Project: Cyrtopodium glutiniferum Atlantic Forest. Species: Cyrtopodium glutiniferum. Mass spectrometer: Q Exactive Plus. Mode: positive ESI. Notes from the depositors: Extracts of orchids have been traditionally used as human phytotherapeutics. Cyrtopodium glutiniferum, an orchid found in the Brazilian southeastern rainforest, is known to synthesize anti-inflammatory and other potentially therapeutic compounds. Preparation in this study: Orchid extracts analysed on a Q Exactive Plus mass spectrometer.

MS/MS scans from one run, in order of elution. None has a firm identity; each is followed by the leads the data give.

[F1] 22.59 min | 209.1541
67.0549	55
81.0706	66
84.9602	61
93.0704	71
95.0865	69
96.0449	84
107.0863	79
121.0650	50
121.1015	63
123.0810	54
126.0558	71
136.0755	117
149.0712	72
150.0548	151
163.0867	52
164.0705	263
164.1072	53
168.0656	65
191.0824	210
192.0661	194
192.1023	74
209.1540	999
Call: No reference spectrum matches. No formula scored well. By mass alone: 123.0810 C8H11O+, 121.1015 C9H13+, 121.0650 C8H9O+, 107.0863 C8H11+, 95.0865 C7H11+, 93.0704 C7H9+, 81.0706 C6H9+, 67.0549 C5H7+.

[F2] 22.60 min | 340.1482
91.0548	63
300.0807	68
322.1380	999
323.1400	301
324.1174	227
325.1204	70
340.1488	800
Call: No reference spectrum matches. No formula scored well. Neutral losses: H2O to 322.1380. By mass alone: 91.0548 C7H7+.

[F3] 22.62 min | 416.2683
57.0708	166	C4H9+
71.0864	194	C5H11+
85.1019	92	C6H13+
89.0604	551	C4H9O2+
133.0863	123	C6H13O3+
151.0970	206	C6H15O4+
187.1120	118	C13H15O+
319.2853	999	C18H39O4+ (loss of H3NO3S)
320.2886	256
Call: Tentatively 2-[2-(2-dodecoxyethoxy)ethoxy]ethyl hydrogen sulfate, CCCCCCCCCCCCOCCOCCOCCOS(=O)(=O)O or a related isomer (C18H38O7S, [M+NH4]+). Class: Organic sulfuric acids and derivatives.
Ranked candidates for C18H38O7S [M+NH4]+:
2-[2-(2-dodecoxyethoxy)ethoxy]ethyl hydrogen sulfate, CCCCCCCCCCCCOCCOCCOCCOS(=O)(=O)O, p=0.68
other, p=0.32

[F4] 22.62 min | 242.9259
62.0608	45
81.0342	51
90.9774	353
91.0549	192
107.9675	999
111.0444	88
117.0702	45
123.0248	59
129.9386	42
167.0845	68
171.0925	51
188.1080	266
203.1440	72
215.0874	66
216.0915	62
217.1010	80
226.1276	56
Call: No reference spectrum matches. No formula scored well.

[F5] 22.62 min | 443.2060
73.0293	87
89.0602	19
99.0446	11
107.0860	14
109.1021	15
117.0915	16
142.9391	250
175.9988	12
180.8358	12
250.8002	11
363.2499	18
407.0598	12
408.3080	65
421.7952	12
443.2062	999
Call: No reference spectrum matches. No formula scored well. By mass alone: 117.0915 C6H13O2+, 109.1021 C8H13+, 107.0860 C8H11+, 89.0602 C4H9O2+, 73.0293 C3H5O2+.

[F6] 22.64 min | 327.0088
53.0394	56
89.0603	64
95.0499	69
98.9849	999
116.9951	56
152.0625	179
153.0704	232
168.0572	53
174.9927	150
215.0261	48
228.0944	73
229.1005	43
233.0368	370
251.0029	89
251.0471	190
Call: Composition C9H19Cl3O4P+; not identified further. This scan alone may not settle the call.

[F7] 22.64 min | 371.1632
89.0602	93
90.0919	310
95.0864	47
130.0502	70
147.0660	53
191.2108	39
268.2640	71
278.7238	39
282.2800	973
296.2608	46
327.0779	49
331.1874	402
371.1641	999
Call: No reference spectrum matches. No formula scored well. By mass alone: 147.0660 C6H11O4+, 130.0502 C5H8NO3+, 90.0919 C4H12NO+, 89.0602 C4H9O2+.

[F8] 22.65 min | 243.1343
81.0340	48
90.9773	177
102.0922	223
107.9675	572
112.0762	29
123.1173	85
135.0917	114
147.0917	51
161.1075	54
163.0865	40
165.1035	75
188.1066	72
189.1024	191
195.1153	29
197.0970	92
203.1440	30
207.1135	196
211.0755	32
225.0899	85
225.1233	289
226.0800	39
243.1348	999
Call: Ion formula probably C11H19N2O4+.
